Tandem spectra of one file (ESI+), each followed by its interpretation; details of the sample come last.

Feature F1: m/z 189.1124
189.1122:999[precursor] 171.0986:135 125.0944:126[C8H13O+ loss of CH2O2 + H2O] 97.1021:112[C7H13+ loss of C2H4O4] 143.1094:34 107.0820:25 153.0869:25 112.0850:16 153.0641:16 83.0508:15[C5H7O+ loss of C4H10O3] 111.0819:14[C7H11O+ loss of C2H6O3] 91.0532:12[C7H7+ loss of C2H10O4] 172.0971:12 173.1092:9 183.1265:8 126.1012:7
Interpretation: Ion formula C9H17O4+; adduct and structure open. A better scan would help confirm this. Observed at 184 s.

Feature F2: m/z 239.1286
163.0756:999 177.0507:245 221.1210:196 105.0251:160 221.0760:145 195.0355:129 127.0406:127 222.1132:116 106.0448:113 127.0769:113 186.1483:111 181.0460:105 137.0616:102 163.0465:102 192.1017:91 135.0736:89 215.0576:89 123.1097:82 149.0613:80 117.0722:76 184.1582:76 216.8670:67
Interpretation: Small ions: 127.0769 C7H11O2+. Ranked ion formulas (unconfirmed): C13H19O4+, score 0.47. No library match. Observed at 182 s.

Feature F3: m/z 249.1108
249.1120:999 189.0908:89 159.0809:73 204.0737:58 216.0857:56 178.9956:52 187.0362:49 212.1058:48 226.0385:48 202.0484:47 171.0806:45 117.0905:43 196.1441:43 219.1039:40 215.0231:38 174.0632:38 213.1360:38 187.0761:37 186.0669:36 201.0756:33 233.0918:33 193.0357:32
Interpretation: Ion formula probably C14H17O4+. Observed at 173 s.

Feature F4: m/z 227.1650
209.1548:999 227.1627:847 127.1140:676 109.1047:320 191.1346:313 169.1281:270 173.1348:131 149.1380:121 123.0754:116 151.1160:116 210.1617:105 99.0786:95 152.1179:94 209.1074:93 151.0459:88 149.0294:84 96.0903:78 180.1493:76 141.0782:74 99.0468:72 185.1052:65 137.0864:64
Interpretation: Ion formula probably C13H23O3+. Observed at 174 s.

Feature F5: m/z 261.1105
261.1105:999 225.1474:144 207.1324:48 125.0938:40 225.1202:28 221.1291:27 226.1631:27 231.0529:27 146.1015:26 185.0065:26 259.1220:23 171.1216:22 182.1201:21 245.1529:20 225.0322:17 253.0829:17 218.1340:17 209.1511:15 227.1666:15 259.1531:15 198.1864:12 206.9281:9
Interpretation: Ion formula probably C13H18NaO4+. This ion alone may not settle the call. Observed at 188 s.

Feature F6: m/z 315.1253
149.0612:999[C9H9O2+ loss of C9H10O3] 107.0495:225[C7H7O+] 133.0670:196 297.1464:84 150.0640:77 177.0954:53 105.0327:51[C7H5O+] 191.1067:42[C12H15O2+ loss of C6H4O3] 108.0548:40 134.0720:22 133.0378:16 150.0268:15 149.0056:15 298.1577:14 313.1305:14 281.1704:13 263.0859:13 295.1165:11 193.0855:11 165.0707:10 178.0963:10
Interpretation: Ion C18H19O5+, likely [M+H]+ of C18H18O5; structure open. A better scan would help confirm this. Observed at 192 s.

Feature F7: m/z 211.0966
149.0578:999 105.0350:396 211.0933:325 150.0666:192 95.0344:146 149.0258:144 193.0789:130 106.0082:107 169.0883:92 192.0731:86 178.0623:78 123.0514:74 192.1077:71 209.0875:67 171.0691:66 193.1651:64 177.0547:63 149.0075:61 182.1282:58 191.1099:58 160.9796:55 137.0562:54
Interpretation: Ion formula C11H15O4+; adduct and structure open. A better scan would help confirm this. Observed at 183 s.

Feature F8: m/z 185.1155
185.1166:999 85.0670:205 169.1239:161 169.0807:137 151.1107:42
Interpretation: Ion formula probably C10H17O3+. A better scan would help confirm this. Observed at 180 s.

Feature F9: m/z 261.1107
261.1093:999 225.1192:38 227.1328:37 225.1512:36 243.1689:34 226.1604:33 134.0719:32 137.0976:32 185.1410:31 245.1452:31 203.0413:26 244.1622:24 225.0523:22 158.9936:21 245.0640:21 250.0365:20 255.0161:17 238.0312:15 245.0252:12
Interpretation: Ion formula probably C13H18NaO4+. This ion alone may not settle the call. Observed at 189 s.

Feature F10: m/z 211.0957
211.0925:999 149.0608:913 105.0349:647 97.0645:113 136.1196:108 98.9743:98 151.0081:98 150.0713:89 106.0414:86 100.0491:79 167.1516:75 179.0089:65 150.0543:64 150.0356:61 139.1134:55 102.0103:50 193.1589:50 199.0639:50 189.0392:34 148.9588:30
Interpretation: Ion formula probably C9H16NaO4+. This ion alone may not settle the call. Observed at 191 s.

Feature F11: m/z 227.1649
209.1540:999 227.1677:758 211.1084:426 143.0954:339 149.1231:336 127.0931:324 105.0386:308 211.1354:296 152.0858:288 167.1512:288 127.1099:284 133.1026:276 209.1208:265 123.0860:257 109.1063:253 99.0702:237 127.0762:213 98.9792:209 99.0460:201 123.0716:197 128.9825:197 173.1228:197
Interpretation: Ion formula C13H23O3+; adduct and structure open. A better scan would help confirm this. Observed at 180 s.

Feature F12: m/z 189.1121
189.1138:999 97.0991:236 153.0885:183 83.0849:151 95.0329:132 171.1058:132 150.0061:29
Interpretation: Ion C9H17O4+, likely [M+H]+ of C9H16O4; structure open. Observed at 189 s.

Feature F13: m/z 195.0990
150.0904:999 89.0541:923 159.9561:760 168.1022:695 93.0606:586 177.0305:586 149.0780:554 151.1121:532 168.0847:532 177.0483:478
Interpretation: Ion formula probably C11H15O3+. A better scan would help confirm this. Observed at 185 s.

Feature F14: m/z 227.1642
209.1552:999[C13H21O2+ loss of H2O] 127.1119:723[C8H15O+ loss of C5H8O2] 209.1245:357 109.1040:221 211.0963:194 149.1323:164[C11H17+ loss of C2H6O3] 151.0690:149 125.0880:141 151.1128:133[C10H15O+ loss of C3H8O2] 191.1491:133 95.0814:124 123.0803:116[C8H11O+ loss of C5H12O2] 135.0380:108 95.0391:106 139.1101:103[C9H15O+ loss of C4H8O2] 97.0594:101 113.1043:98 165.0474:96 202.9670:95 217.0657:93 113.0724:91 165.1222:91
Interpretation: Ion formula probably C13H23O3+. Observed at 176 s.

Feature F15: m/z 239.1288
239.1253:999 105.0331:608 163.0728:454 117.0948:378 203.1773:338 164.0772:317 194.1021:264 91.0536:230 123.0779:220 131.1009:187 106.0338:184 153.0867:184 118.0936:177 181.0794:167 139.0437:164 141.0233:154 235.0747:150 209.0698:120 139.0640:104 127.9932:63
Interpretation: Ion formula C13H19O4+; adduct and structure open. A better scan would help confirm this. Some main peaks are unassigned, so the spectrum may be mixed. Observed at 173 s.

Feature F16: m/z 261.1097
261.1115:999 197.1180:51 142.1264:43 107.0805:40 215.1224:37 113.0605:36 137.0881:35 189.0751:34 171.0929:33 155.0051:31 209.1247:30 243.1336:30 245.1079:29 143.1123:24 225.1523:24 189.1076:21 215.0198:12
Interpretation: Ion formula probably C13H18NaO4+. This ion alone may not settle the call. Observed at 183 s.

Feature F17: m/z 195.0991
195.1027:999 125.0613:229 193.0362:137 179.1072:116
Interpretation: Ion formula probably C11H15O3+. A better scan would help confirm this. Observed at 173 s.

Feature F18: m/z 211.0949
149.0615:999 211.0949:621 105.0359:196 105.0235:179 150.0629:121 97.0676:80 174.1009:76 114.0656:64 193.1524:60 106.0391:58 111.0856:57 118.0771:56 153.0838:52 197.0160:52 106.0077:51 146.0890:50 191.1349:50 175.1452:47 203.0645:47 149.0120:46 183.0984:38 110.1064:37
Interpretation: Ion formula C9H16NaO4+; adduct and structure open. This ion alone may not settle the call. Some main peaks are unassigned, so the spectrum may be mixed. Observed at 190 s.

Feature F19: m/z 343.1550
163.0771:999[C10H11O2+ loss of C10H12O3] 169.0488:184[C8H9O4+ loss of C12H14O] 105.0359:140 170.0586:136 341.1555:128 181.0511:91[C9H9O4+ loss of C11H14O] 164.0802:68 164.0534:54 305.1506:36 325.1816:33 297.0766:26 172.0579:25 291.0770:25 171.0701:24 273.1166:23 177.0329:22 141.0693:22 243.1484:22 118.0877:21 154.0229:20 183.1117:20 229.1637:20
Interpretation: [M+H]+ of C20H22O5; best candidate, uncertain: Di(propylene glycol) dibenzoate, CC(COCC(C)OC(=O)c1ccccc1)OC(=O)c1ccccc1. Observed at 191 s.
Structure candidates for C20H22O5 [M+H]+, most likely first: Di(propylene glycol) dibenzoate, CC(COCC(C)OC(=O)c1ccccc1)OC(=O)c1ccccc1 (0.54); 2-(2-benzoyloxypropoxy)propyl benzoate, CC(COC(=O)c1ccccc1)OCC(C)OC(=O)c1ccccc1 (0.04); none of these (0.42)

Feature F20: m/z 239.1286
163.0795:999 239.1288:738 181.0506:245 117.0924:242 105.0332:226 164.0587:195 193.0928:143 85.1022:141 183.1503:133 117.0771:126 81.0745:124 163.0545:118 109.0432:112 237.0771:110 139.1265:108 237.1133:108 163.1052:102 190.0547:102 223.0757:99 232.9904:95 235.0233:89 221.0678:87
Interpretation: Ion formula probably C13H19O4+. A better scan would help confirm this. Some main peaks are unassigned, so the spectrum may be mixed. Observed at 175 s.

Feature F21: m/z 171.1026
125.0973:999[C8H13O+ loss of CH2O2] 143.1098:476 97.1052:237 153.0924:232[C9H13O2+ loss of H2O] 97.0943:197 112.0824:173 128.0858:150 85.0666:143[C5H9O+ loss of C4H6O2] 83.0856:131[C6H11+ loss of C3H4O3] 111.0810:123[C7H11O+ loss of C2H4O2] 88.0510:121 93.0714:111[C7H9+ loss of C2H6O3] 85.0573:109 130.1156:84
Interpretation: Ion formula C9H15O3+; adduct and structure open. A better scan would help confirm this. Observed at 187 s.
Structure candidates for C9H14O3 [M+H]+, most likely first: 3-butyl-3-methyloxolane-2,5-dione, CCCCC1(C)CC(=O)OC1=O (0.05); 3,3,4,4-tetramethyloxane-2,6-dione, CC1(C)CC(=O)OC(=O)C1(C)C (0.04); 3-methyl-3-propyloxane-2,6-dione, CCCC1(C)CCC(=O)OC1=O (0.03); none of these (0.88)

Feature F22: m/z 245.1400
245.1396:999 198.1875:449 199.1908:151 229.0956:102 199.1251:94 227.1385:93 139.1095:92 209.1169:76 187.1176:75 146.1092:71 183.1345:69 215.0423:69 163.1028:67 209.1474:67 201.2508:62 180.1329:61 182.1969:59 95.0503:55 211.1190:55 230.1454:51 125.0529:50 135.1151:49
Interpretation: Ion formula probably C12H21O5+. A better scan would help confirm this. Observed at 191 s.

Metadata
Organism: Homo sapiens
MS platform: maXis
Run details: material: skin swab; clinical group: deceased; extract: 80% methanol; treatment: decomposition of donor body outdoors; method: reverse phase C18, positive ESI, maXis II
Study: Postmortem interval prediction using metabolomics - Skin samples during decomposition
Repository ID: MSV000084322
